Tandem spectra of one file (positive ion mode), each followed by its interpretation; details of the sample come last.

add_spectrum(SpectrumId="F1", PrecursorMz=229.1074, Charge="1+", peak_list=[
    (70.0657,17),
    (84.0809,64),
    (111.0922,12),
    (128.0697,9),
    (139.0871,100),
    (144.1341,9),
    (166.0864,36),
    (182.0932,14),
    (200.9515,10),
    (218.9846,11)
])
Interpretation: By mass alone: 139.0871 C7H11N2O+, 84.0809 C5H10N+, 70.0657 C4H8N+. RT 0.2 min.

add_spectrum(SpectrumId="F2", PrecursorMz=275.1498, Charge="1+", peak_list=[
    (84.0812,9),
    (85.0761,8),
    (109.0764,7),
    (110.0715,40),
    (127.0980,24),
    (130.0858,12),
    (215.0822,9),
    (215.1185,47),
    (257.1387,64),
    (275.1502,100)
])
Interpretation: Fragment formulas: 215.1185 C13H15N2O+, 215.0822 C12H11N2O2+, 130.0858 C6H12NO2+, 127.0980 C5H11N4+, 110.0715 C5H8N3+, 84.0812 C5H10N+. Ion formula C14H19N4O2+; adduct and structure open. Estimated probability 0.97. RT 0.7 min.

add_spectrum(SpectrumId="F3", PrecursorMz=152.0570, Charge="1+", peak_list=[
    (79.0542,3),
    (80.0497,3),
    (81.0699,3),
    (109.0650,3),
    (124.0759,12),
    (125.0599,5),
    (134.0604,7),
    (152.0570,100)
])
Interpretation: By mass alone: 80.0497 C5H6N+, 79.0542 C6H7+. RT 0.9 min.

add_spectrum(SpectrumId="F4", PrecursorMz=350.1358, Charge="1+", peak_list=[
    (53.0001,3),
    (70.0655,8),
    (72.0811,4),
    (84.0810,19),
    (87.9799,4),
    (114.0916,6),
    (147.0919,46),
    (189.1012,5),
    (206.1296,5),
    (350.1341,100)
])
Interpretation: Tentative formulas, best first: C16H20N3O6+ (85% of fragment height). By mass alone: 147.0919 C9H11N2+, 84.0810 C5H10N+, 70.0655 C4H8N+. RT 2.2 min.

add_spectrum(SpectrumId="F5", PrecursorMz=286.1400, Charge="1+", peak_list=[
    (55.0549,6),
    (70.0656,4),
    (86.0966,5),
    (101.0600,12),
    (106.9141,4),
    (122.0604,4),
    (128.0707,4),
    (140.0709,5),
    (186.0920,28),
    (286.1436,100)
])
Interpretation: Tentative formulas, best first: C12H20N3O5+ (60% of fragment height). By mass alone: 101.0600 C5H9O2+, 86.0966 C5H12N+, 55.0549 C4H7+. RT 2.3 min.

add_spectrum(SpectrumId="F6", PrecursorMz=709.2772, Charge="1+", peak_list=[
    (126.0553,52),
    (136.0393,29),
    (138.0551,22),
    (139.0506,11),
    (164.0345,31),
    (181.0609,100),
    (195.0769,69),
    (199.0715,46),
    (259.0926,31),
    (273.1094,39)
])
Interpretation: Tentative formulas, best first: C28H45N4O17+ (91% of fragment height). By mass alone: 139.0506 C6H7N2O2+, 138.0551 C7H8NO2+, 126.0553 C6H8NO2+. RT 2.4 min.

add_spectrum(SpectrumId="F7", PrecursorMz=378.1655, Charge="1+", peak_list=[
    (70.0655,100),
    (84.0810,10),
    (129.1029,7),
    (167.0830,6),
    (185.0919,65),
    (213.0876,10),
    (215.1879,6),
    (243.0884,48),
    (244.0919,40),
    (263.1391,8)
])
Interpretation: Best ion formula, uncertain: C18H24N3O6+. Estimated probability 0.56. RT 2.5 min.
Structure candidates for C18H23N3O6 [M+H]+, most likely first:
- Asp-Phe-Pro, NC(CC(=O)O)C(=O)NC(Cc1ccccc1)C(=O)N1CCCC1C(=O)O (0.30)
- not listed (0.70)

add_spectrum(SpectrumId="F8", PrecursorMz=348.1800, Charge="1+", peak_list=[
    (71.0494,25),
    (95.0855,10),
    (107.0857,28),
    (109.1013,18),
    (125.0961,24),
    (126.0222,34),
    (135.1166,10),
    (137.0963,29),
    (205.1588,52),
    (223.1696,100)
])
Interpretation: Best ion formula, uncertain: C19H26NO5+. This spectrum alone may not be enough to confirm it. Estimated probability 0.50. RT 2.9 min.

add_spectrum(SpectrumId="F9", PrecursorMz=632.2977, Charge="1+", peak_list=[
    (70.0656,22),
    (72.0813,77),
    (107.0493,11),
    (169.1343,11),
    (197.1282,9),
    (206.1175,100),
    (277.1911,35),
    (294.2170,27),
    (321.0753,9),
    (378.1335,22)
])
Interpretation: By mass alone: 107.0493 C7H7O+, 72.0813 C4H10N+, 70.0656 C4H8N+. RT 3.1 min.

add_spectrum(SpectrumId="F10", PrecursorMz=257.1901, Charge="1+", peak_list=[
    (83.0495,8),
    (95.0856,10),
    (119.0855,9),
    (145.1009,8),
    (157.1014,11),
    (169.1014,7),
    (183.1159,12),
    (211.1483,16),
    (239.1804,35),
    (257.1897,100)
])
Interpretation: Peaks explained: 239.1804 C18H23+, 211.1483 C16H19+, 157.1014 C12H13+, 145.1009 C11H13+, 119.0855 C9H11+, 95.0856 C7H11+. Likely Nandrolone, CC12CCC3C4CCC(=O)C=C4CCC3C1CCC2O (C18H26O2, [M+H-H2O]+). Likely class: Steroids and steroid derivatives. Estimated probability 0.80. RT 3.2 min.
Structure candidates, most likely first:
- Nandrolone, CC12CCC3C4CCC(=O)C=C4CCC3C1CCC2O as [M+H-H2O]+ (0.80)
- CC12CCC3C(C=C4C=CCCC43C)C1CCC2=O as [M+H]+ (0.03)
- not listed (0.17)

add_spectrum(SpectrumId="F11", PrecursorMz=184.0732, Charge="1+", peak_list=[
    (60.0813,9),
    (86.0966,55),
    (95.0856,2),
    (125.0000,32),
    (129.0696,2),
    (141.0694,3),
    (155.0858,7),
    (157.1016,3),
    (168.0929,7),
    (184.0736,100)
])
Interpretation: [M]+ of C5H15NO4P; best candidate, uncertain: Phosphocholine, C[N+](C)(C)CCOP(=O)([O-])O. Estimated probability 0.60. RT 3.7 min.
Structure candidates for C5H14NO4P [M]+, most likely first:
- Phosphocholine, C[N+](C)(C)CCOP(=O)([O-])O (0.60)
- not listed (0.40)

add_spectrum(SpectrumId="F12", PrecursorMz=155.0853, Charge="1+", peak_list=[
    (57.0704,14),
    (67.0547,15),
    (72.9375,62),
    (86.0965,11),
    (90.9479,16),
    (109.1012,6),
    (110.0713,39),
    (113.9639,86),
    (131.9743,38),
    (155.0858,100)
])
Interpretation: By mass alone: 67.0547 C5H7+. RT 3.7 min.

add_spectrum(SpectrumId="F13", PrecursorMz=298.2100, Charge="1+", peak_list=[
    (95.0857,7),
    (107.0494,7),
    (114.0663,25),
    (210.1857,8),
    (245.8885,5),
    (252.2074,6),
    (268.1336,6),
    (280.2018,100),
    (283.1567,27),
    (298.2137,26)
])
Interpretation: By mass alone: 95.0857 C7H11+. RT 3.7 min.

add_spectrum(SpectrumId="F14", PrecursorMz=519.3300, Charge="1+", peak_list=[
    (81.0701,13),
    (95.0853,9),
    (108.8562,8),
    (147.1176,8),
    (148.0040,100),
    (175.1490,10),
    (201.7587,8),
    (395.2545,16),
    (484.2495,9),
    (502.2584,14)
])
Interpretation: By mass alone: 147.1176 C11H15+, 95.0853 C7H11+, 81.0701 C6H9+. RT 4.4 min.

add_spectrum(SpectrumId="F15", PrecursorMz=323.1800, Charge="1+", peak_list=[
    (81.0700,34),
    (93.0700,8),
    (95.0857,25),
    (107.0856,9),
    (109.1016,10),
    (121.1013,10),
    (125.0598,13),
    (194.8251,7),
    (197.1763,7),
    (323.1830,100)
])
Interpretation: Tentative formulas, best first: C13H27N2O7+ (80% of fragment height). By mass alone: 125.0598 C7H9O2+, 95.0857 C7H11+, 81.0700 C6H9+. RT 4.6 min.

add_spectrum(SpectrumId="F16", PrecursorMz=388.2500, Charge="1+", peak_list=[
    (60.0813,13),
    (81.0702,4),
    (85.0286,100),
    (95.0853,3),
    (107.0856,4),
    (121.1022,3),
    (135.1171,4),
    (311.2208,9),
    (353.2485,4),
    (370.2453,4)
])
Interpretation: Tentative formulas, best first: C23H34NO4+ (81% of fragment height); C20H38NO4S+ (81% of fragment height). By mass alone: 85.0286 C4H5O2+, 60.0813 C3H10N+. RT 4.8 min.

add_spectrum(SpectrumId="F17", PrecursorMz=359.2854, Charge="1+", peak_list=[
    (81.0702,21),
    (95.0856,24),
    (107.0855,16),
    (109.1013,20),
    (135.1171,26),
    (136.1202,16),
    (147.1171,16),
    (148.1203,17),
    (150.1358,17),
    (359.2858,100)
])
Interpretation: By mass alone: 135.1171 C10H15+, 95.0856 C7H11+, 81.0702 C6H9+. RT 5.2 min.

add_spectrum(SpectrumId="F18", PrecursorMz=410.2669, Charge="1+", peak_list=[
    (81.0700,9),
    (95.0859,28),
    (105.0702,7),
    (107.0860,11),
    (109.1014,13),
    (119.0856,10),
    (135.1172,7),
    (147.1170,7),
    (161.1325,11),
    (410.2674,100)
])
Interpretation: Tentative formulas, best first: C19H41NO6P+ (89% of fragment height). Top candidate: [M+H]+ of C19H40NO6P. Under C19H41NO6P+: main product ions: 161.1325 C12H17+, 119.0856 C9H11+, 109.1014 C8H13+, 107.0860 C8H11+, 95.0859 C7H11+, 81.0700 C6H9+. RT 5.6 min.

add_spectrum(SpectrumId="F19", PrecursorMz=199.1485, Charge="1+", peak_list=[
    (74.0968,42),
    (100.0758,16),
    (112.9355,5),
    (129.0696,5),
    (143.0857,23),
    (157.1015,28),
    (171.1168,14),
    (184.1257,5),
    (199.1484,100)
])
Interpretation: Assigned ions: 157.1015 C12H13+, 143.0857 C11H11+. Ion formula C15H19+; adduct and structure open. Estimated probability 1.00. RT 5.7 min.

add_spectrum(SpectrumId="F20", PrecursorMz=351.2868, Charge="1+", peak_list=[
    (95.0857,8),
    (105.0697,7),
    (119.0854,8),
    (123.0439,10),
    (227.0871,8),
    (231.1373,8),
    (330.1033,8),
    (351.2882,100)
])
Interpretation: Best ion formula, uncertain: C20H40NaO3+. RT 6.4 min.

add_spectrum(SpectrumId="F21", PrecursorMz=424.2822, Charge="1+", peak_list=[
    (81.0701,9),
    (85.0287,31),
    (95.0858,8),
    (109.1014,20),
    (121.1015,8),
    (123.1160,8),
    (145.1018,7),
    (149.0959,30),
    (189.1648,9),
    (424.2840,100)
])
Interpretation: Tentative formulas, best first: C20H43NO6P+ (78% of fragment height). Top candidate: [M+H]+ of C20H42NO6P. By mass alone: 109.1014 C8H13+, 85.0287 C4H5O2+, 81.0701 C6H9+. RT 6.6 min.

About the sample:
Organism: Mus musculus
Mass spectrometer: Q Exactive
Strain: C57BL/6N
Treatment: vehicle (borate-buffered saline)
Method: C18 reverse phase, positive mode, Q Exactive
Setting: chronic disruption of rhythms
Time: day 62
Social defeat: SD
Material: feces
Latitude and longitude as deposited: 40.10 N, 107.25 W
Study: ONR Primary - Stool
Accession: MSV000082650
